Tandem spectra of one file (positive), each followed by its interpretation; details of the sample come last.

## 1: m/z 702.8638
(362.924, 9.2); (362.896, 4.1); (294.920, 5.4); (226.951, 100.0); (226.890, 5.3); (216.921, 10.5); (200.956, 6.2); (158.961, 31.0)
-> Probably not a sample metabolite as such: salt cluster ion, C10O10F15Na6+. (p = 0.87). Eluted at 9.2 min.

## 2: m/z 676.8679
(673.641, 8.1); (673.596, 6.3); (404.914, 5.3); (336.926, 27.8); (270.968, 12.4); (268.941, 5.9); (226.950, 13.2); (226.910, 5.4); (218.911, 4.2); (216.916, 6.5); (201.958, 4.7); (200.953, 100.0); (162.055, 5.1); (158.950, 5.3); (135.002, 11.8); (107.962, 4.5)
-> Likely inorganic or metal-containing ion. (p = 0.80). Eluted at 9.6 min.

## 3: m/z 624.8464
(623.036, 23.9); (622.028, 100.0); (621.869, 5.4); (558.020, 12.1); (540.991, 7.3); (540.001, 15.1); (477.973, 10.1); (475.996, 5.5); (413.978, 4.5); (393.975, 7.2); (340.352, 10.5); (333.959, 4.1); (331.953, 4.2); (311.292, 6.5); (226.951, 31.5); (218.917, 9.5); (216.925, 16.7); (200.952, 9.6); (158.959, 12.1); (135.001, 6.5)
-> Likely inorganic or metal-containing ion. A better scan would help confirm this. (p = 0.74). Eluted at 9.3 min.

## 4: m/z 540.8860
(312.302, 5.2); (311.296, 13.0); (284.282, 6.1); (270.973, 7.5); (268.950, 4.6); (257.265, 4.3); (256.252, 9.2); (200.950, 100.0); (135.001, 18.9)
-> Likely inorganic or metal-containing ion. A better scan would help confirm this. (p = 0.72). Eluted at 9.3 min.

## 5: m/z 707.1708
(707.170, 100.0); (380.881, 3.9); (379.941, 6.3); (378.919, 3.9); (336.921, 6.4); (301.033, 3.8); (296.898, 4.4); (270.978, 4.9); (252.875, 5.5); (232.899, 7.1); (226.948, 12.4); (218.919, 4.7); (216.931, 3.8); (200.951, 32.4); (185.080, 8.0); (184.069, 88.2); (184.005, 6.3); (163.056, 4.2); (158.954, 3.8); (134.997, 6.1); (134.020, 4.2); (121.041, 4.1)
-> Likely siloxane background ion. A better scan would help confirm this. (p = 0.89). Eluted at 8.6 min.

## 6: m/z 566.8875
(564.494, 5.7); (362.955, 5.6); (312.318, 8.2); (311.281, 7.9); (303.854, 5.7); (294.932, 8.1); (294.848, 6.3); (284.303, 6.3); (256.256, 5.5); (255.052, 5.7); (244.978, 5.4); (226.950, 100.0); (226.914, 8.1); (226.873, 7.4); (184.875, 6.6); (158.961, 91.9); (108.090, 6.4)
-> Probably not a sample metabolite as such: salt cluster ion, C8H8O16Na9+. (p = 0.57). Eluted at 8.9 min.

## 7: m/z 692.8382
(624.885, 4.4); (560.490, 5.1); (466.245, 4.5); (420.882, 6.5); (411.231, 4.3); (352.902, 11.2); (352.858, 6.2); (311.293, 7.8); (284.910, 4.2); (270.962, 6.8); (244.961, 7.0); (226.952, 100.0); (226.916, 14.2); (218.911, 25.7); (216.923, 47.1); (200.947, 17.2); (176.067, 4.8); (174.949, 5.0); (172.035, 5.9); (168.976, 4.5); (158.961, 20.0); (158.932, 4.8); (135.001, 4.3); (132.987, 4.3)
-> Likely inorganic or metal-containing ion. A better scan would help confirm this. (p = 0.59). Eluted at 9.5 min.

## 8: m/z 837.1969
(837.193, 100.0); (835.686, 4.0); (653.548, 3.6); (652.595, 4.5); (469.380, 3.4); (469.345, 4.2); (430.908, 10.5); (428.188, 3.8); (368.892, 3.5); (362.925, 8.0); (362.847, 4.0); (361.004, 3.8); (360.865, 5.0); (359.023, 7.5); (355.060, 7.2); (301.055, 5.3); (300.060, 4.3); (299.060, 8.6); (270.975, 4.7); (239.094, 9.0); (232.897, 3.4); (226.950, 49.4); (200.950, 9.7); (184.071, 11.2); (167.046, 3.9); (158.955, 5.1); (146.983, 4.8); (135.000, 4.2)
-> Likely siloxane background ion. A better scan would help confirm this. (p = 0.90). Eluted at 8.8 min.

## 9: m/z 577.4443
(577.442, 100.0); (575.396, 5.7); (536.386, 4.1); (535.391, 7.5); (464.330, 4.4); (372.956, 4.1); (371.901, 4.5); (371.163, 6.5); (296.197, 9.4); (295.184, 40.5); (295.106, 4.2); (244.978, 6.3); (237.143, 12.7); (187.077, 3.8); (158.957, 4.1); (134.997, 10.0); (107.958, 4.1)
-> Tentative composition C35H61O6+. A better scan would help confirm this. Eluted at 9.1 min.

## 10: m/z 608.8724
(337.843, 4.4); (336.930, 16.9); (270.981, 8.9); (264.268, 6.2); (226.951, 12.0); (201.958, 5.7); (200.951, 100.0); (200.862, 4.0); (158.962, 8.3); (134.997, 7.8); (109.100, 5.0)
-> Likely inorganic or metal-containing ion. (p = 0.80). Eluted at 9.0 min.

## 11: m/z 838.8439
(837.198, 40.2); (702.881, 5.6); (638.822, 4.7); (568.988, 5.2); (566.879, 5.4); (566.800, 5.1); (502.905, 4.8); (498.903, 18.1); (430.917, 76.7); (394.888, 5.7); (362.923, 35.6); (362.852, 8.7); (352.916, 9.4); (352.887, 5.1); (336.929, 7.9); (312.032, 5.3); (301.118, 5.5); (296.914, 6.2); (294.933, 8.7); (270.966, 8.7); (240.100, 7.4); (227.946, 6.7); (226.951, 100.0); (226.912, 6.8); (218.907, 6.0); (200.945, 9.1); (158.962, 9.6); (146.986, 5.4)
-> Probably not a sample metabolite as such: salt cluster ion, C12H8O20F6Na11+. (p = 0.89). Eluted at 9.2 min.

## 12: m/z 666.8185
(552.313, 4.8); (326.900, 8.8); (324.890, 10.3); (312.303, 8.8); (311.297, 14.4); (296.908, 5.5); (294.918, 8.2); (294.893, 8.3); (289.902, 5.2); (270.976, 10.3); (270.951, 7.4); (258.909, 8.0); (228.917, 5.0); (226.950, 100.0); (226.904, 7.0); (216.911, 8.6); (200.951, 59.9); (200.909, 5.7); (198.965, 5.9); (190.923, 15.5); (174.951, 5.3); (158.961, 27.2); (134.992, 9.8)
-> Likely inorganic or metal-containing ion. A better scan would help confirm this. (p = 0.74). Eluted at 9.4 min.

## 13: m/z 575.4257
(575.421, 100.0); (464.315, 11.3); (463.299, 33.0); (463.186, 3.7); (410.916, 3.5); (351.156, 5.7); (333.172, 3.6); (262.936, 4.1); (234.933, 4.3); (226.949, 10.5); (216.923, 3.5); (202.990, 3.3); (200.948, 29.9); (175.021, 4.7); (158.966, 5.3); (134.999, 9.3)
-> Tentative composition C33H60NaO6+. A better scan would help confirm this. Eluted at 9.3 min.

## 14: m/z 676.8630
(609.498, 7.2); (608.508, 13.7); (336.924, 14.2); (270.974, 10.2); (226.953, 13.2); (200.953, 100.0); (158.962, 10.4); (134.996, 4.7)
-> Likely inorganic or metal-containing ion. (p = 0.80). Eluted at 9.0 min.

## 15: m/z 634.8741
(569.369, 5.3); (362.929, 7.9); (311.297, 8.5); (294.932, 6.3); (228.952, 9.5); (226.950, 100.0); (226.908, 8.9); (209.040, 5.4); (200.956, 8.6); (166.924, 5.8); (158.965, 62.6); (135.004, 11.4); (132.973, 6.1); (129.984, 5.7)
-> Likely inorganic or metal-containing ion. (p = 0.80). Eluted at 9.5 min.

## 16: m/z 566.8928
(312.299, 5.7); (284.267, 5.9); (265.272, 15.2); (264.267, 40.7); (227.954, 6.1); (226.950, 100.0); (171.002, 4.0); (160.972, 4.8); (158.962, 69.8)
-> Likely inorganic or metal-containing ion. A better scan would help confirm this. (p = 0.67). Eluted at 9.4 min.

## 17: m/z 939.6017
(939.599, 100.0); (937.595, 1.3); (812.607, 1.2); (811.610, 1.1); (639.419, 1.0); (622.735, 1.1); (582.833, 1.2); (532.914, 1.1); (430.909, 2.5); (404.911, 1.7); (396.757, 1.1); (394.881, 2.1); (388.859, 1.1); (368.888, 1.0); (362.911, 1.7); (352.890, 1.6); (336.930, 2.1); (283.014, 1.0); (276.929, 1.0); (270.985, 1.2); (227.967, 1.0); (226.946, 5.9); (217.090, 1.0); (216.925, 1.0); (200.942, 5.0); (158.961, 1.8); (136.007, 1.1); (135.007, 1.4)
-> Tentative composition C51H88O13P+. A better scan would help confirm this. Eluted at 8.6 min.

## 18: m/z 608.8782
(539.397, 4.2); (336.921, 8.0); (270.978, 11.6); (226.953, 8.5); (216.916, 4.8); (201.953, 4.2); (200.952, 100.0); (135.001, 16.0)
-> Likely inorganic or metal-containing ion. (p = 0.80). Eluted at 9.6 min.

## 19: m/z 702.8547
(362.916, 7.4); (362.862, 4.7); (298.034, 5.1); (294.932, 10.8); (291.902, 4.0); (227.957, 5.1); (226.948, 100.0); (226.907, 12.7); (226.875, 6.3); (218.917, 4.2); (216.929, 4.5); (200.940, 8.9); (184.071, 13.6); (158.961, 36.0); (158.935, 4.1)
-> Probably not a sample metabolite as such: salt cluster ion, C7H14O21P2Na9+. A better scan would help confirm this. (p = 0.79). Eluted at 9.1 min.

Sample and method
Source given for the study: animalia
Instrument: maXis
Preparation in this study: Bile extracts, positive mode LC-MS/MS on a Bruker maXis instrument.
Method: positive mode LC-MS/MS, maXis
Material: bile
Dataset: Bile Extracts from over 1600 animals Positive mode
